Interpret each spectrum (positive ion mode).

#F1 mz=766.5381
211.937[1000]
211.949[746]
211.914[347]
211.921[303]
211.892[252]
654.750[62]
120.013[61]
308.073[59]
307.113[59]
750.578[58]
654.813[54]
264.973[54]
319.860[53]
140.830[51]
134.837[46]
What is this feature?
Tentative composition C43H77NO8P+. The call may need more than this one scan. Some main peaks are unassigned, so the spectrum may be mixed. RT 1206 s.

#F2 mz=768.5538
467.373[1000] [C28H51O5+]
211.937[946]
495.404[940] [C30H55O5+]
211.949[740]
579.534[436] [C37H71O4+]
211.915[346]
211.892[92]
671.062[62]
178.106[59]
264.078[57] [C13H15NO3P+]
401.779[55]
378.366[54]
78.094[52]
435.858[52]
289.332[51]
137.066[50]
223.840[47]
65.036[47]
266.207[47]
What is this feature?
Tentative composition C43H79NO8P+. A better scan would help confirm this. RT 1226 s.

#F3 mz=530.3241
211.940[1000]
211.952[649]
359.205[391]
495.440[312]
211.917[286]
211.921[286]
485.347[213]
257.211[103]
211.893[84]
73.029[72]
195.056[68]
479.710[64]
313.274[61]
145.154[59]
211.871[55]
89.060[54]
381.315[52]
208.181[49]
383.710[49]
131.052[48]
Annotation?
Small ions: 89.060 C4H9O2+, 73.029 C3H5O2+. RT 1160 s.

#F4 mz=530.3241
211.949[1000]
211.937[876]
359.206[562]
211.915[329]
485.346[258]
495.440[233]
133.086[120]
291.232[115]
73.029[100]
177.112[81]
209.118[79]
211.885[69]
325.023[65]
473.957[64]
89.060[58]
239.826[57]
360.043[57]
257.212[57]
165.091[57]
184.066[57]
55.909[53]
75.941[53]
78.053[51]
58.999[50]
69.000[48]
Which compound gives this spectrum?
Small ions: 165.091 C10H13O2+, 133.086 C6H13O3+, 89.060 C4H9O2+, 73.029 C3H5O2+. RT 1208 s.

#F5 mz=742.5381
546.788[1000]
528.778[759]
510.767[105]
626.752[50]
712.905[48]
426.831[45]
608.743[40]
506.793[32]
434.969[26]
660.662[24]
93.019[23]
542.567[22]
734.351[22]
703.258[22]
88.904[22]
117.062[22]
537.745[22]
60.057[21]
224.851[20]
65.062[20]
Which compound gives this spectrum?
Tentative composition C41H77NO8P+. A better scan would help confirm this. Some main peaks are unassigned, so the spectrum may be mixed. RT 1187 s.

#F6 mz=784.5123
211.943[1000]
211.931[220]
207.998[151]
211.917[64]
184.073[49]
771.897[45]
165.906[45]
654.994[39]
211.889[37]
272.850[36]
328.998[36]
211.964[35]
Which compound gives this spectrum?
Tentative composition C42H75NO10P+. The call may need more than this one scan. Some main peaks are unassigned, so the spectrum may be mixed. RT 1165 s.

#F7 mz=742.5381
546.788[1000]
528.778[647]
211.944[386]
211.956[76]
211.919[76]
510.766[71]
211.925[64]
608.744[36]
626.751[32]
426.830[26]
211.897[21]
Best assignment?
Tentative composition C41H77NO8P+. The call may need more than this one scan. Some main peaks are unassigned, so the spectrum may be mixed. RT 1217 s.

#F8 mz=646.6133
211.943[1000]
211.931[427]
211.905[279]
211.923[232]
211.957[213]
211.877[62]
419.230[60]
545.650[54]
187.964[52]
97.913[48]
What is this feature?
Reads as inorganic or metal-containing ion. A better scan would help confirm this. RT 1210 s.

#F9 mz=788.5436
184.073[1000] [C5H15NO4P+]
713.132[135]
73.933[49]
756.558[46]
104.960[45]
695.691[45]
364.841[41]
132.985[41]
93.027[38]
135.018[38]
221.263[38]
62.927[37]
64.885[37]
65.993[35]
Best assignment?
C42H79NO10P+; most likely C42H78NO10P as [M+H]+. No structure assigned. RT 1197 s.

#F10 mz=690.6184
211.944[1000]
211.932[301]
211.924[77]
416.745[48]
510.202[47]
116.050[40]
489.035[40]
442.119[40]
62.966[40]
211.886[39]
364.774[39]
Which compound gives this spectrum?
Reads as inorganic or metal-containing ion. RT 1148 s.

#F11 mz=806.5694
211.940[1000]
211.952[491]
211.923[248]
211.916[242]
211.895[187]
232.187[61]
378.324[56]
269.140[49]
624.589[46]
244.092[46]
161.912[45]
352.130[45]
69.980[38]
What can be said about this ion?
Tentative composition C46H81NO8P+. Some main peaks are unassigned, so the spectrum may be mixed. RT 1220 s.

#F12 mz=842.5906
184.073[1000] [C5H15NO4P+]
211.940[266]
211.908[206]
211.950[190]
185.077[100]
211.926[91]
211.888[36]
548.791[26]
211.964[25]
783.129[22]
Annotation?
C46H85NO10P+; most likely C46H84NO10P as [M+H]+. No structure assigned. RT 1200 s.

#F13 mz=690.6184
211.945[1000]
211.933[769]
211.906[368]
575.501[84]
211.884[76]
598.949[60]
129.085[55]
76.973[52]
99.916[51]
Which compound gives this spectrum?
Reads as inorganic or metal-containing ion. RT 1172 s.

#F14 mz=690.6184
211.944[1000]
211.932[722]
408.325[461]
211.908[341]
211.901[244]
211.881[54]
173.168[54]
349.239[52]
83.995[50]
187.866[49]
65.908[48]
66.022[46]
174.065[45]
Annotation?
Reads as inorganic or metal-containing ion. RT 1219 s.

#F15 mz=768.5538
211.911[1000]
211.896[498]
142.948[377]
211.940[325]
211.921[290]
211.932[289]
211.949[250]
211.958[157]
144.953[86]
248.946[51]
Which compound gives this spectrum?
Tentative composition C43H79NO8P+. A better scan would help confirm this. Some main peaks are unassigned, so the spectrum may be mixed. RT 1178 s.

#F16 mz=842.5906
184.073[1000] [C5H15NO4P+]
211.903[417]
211.938[150]
211.947[130]
211.929[124]
211.917[95]
185.076[90]
211.957[62]
507.403[29]
211.968[29]
358.839[22]
359.237[21]
93.988[20]
Identity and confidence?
C46H85NO10P+; most likely C46H84NO10P as [M+H]+. No structure assigned. RT 1176 s.

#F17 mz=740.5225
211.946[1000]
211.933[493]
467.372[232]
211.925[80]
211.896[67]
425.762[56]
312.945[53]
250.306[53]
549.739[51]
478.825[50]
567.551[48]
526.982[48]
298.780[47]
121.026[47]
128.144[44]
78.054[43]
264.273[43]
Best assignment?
Tentative composition C41H75NO8P+. A better scan would help confirm this. Some main peaks are unassigned, so the spectrum may be mixed. RT 1143 s.

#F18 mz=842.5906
184.073[1000] [C5H15NO4P+]
712.825[122]
185.077[102]
712.890[88]
277.332[60]
815.781[60]
391.061[57]
65.011[55]
269.173[54]
519.148[53]
59.927[48]
What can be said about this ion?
Tentative composition C46H85NO10P+. RT 1230 s.

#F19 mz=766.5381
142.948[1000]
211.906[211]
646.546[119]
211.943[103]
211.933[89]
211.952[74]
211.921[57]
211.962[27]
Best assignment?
Tentative composition C43H77NO8P+. A better scan would help confirm this. Some main peaks are unassigned, so the spectrum may be mixed. RT 1182 s.

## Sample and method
Species: Saccharomyces cerevisiae
Acquired on: Q Exactive
Study design: Targeted lipidomics validation of LipidCreator transition lists in a yeast lipid matrix. Target lipids were spiked into Saccharomyces cerevisiae extract alongside decoy lipids to assess true and false identifications. No experimental group comparison is designed.
Sample: material: yeast lipid extract spiked with target lipid standards; method: LC-MS PRM, Q Exactive HF, C18 reverse phase
Project: MetaboLights MTBLS1376 - GNPS LipidCreator workbench to probe the lipidomic landscape - Targeted lipidomics analysis of S. cerevisiae to determine true and false identification
Tags: GNPS Metabolomics MetaboLights
